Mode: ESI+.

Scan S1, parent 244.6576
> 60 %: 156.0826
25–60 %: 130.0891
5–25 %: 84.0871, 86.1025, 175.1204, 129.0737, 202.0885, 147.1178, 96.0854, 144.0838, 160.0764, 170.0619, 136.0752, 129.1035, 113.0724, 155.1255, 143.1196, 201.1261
Not annotated. RT 165 s.

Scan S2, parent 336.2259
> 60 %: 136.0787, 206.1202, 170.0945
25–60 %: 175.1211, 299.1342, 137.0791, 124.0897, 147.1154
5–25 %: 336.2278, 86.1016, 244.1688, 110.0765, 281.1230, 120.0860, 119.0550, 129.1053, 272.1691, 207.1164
Composition C18H30N3O3+; not identified further. This scan alone may not settle the call. Some main peaks are unassigned, so the spectrum may be mixed. RT 166 s.

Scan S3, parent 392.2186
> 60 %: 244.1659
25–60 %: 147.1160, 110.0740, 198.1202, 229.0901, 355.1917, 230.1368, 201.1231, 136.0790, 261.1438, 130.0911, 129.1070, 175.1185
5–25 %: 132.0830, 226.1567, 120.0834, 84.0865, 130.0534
No annotation. RT 167 s.

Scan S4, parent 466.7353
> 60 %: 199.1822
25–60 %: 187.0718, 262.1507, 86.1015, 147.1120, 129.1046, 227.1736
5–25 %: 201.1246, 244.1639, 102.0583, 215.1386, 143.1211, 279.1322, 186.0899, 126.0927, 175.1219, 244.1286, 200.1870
Ion formula probably C12H2BrCl6O2+. Some main peaks are unassigned, so the spectrum may be mixed. RT 167 s.

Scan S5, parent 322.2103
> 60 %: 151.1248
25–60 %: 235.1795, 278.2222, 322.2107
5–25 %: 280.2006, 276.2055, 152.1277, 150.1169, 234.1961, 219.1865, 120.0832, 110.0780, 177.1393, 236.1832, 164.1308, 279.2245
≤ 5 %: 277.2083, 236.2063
Neutral losses: C2H2O to 280.2006, CO2 to 278.2222, CH2O2 to 276.2055. RT 168 s.

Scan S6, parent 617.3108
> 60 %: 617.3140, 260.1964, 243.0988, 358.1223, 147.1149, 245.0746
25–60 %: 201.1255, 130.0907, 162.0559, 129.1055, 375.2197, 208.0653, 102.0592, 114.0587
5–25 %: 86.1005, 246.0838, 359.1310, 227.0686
Likely formula C26H44N6O11 ([M+H]+, ion C26H45N6O11+). (p = 0.87). RT 169 s.

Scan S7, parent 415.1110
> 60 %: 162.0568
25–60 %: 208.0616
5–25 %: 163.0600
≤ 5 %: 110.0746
Composition C20H19N2O8+; not identified further. This ion alone may not settle the call. Some main peaks are unassigned, so the spectrum may be mixed. RT 171 s.

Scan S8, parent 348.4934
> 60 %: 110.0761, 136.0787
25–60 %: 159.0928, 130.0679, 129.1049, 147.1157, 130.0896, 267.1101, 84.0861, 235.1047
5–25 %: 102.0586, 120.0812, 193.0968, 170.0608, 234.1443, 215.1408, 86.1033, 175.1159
Small ions: 120.0812 C8H10N+. RT 171 s.

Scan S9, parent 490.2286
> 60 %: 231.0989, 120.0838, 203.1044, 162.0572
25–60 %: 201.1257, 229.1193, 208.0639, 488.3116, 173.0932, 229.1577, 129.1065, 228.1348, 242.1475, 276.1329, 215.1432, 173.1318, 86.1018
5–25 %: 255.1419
Unassigned. RT 172 s.

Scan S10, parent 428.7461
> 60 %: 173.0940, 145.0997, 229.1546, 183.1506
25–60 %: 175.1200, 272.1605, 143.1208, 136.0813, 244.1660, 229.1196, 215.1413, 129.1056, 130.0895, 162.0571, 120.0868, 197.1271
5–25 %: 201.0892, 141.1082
Not annotated. RT 173 s.

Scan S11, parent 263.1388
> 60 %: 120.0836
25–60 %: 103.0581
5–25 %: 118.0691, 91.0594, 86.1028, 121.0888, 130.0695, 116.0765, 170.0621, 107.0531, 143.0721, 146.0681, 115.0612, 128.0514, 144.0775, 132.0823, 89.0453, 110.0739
Ion formula probably C14H19N2O3+. This scan alone may not settle the call. Some main peaks are unassigned, so the spectrum may be mixed. RT 173 s.

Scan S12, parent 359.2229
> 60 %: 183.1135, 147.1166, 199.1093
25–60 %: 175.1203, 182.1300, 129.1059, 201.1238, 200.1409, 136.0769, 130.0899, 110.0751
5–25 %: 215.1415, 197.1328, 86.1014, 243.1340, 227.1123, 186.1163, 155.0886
Small ions: 147.1166 C11H15+, 136.0769 C8H10NO+. RT 174 s.

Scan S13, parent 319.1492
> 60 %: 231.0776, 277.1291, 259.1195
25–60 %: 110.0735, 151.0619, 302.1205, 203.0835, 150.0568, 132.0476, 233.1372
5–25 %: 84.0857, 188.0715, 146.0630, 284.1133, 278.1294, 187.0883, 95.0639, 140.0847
Neutral losses: H2O + NH3 to 284.1133. Likely formula C14H18N6O3 ([M+H]+, ion C14H19N6O3+). This scan alone may not settle the call. (p = 0.72). RT 176 s.

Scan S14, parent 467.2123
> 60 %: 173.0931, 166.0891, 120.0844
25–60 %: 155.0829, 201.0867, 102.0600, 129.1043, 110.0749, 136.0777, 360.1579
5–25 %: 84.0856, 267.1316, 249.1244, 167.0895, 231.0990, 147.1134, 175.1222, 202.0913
Likely formula C21H30N4O8 ([M+H]+, ion C21H31N4O8+). (p = 0.89). RT 176 s.

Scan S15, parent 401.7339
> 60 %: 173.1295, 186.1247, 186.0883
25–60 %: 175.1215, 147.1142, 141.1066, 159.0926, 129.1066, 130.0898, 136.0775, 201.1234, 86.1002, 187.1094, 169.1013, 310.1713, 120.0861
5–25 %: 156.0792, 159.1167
Small ions: 169.1013 C13H13+, 159.1167 C12H15+. RT 179 s.

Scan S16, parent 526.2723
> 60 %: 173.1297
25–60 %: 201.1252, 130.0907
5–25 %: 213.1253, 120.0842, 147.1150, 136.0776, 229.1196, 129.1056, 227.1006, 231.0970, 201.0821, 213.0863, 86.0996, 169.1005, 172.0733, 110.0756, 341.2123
Unassigned. RT 180 s.

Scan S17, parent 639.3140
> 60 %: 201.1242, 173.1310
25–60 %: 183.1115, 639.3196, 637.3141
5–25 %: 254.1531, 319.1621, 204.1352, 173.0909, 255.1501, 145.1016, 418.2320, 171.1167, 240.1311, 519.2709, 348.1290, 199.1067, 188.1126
Small ions: 171.1167 C13H15+, 145.1016 C11H13+. RT 181 s.

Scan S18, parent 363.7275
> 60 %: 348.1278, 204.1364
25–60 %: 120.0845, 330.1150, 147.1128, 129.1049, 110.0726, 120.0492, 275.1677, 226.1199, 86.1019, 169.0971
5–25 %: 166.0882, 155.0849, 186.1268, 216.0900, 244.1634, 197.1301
Small ions: 147.1128 C6H15N2O2+. RT 181 s.

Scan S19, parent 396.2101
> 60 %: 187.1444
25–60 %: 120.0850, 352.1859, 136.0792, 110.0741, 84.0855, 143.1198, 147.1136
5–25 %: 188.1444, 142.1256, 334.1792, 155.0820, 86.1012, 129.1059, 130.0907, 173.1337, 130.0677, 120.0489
Ion formula probably C19H30N3O6+. Some main peaks are unassigned, so the spectrum may be mixed. RT 182 s.

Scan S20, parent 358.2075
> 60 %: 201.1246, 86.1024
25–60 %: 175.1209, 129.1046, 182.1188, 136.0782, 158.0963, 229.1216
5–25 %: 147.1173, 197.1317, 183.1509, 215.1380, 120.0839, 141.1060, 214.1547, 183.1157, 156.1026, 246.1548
Small ions: 158.0963 C11H12N+, 147.1173 C11H15+. RT 182 s.

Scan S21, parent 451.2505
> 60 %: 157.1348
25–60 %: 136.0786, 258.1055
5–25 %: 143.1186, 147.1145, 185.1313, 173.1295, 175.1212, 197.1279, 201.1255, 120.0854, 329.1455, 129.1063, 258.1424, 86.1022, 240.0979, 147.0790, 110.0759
Ion formula probably C22H35N4O6+. This spectrum alone may not be enough to confirm it. (p = 0.63). RT 182 s.
Candidates for C22H34N4O6 [M+H]+, with the chance of each: 12% CC(C)C(NC(=O)C(N)CO)C(=O)NC(C(=O)NC(Cc1ccccc1)C(=O)O)C(C)C (in silico); 88% not listed

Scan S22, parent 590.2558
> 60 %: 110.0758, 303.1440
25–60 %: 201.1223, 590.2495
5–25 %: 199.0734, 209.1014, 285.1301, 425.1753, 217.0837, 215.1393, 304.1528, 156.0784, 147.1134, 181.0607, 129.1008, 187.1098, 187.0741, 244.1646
Likely formula C26H35N7O9 ([M+H]+, ion C26H36N7O9+). (p = 0.93). RT 183 s.
Candidates for C26H35N7O9 [M+H]+, with the chance of each: 21% CC(NC(=O)C(CO)NC(=O)C(N)CCC(=O)O)C(=O)NC(Cc1cnc[nH]1)C(=O)NC(Cc1ccccc1)C(=O)O (in silico); 79% not listed

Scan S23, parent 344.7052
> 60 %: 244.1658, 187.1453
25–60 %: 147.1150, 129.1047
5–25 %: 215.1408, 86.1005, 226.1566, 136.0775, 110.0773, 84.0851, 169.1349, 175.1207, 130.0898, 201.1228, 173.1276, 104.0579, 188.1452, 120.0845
Not annotated. RT 184 s.

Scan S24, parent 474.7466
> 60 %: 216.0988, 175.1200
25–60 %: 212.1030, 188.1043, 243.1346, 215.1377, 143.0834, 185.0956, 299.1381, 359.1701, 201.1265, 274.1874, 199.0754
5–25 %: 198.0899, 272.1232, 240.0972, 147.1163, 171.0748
No annotation. RT 184 s.

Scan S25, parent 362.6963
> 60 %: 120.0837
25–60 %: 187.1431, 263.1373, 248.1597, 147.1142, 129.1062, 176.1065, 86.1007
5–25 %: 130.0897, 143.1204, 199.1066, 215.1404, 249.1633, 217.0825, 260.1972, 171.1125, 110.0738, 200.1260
Unknown. RT 185 s.

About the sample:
Source: Mus musculus
Instrument: maXis 4G
This injection: extract: methanol-water (7:3); treatment: taurocholic acid gavage; material: caecum
Study: Bile acids gavage experiment
MassIVE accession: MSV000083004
